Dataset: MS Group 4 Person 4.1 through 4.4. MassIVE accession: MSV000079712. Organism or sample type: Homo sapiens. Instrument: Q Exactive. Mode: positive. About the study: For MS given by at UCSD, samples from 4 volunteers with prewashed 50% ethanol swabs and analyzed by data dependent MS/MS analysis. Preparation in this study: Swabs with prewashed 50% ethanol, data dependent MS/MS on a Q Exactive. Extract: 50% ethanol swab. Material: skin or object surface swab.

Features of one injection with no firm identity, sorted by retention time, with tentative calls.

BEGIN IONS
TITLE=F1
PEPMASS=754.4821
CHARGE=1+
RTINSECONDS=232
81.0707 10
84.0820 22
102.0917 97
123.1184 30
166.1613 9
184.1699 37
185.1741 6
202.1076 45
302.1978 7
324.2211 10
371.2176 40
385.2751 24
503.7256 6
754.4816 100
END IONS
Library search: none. No confident formula. Small ions: 102.0917 C5H12NO+.

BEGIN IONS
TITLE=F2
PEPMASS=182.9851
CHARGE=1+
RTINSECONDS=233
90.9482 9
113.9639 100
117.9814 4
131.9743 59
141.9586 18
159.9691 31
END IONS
Likely inorganic or metal-containing ion.

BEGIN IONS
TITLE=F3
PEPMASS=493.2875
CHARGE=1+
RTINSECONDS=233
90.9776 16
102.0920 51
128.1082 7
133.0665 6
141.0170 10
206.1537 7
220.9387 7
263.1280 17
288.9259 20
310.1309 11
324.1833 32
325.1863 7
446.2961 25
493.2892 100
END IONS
Tentative composition C24H42N2NaO7+. This scan alone may not settle the call.

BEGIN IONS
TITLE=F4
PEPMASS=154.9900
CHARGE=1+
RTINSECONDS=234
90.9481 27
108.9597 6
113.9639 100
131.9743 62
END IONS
Likely inorganic or metal-containing ion.

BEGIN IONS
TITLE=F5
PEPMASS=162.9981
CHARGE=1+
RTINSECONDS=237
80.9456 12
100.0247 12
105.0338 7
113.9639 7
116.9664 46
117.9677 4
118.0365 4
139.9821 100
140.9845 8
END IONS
Likely inorganic or metal-containing ion.

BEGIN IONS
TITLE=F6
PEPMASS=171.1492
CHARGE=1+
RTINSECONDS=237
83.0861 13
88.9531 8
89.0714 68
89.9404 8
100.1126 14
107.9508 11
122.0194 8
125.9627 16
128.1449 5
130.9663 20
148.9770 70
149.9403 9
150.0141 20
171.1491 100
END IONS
Tentative composition C9H19N2O+.

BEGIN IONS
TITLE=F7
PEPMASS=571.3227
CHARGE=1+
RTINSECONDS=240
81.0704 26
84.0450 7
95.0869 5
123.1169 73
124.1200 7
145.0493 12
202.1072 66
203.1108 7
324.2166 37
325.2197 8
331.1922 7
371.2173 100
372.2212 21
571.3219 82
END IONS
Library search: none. No confident formula. Small ions: 123.1169 C9H15+, 84.0450 C4H6NO+, 81.0704 C6H9+.

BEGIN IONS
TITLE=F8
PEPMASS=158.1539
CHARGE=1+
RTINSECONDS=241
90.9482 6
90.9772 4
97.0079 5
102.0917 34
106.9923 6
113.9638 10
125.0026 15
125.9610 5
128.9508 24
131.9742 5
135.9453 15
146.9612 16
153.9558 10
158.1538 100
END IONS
Tentative composition C9H20NO+.
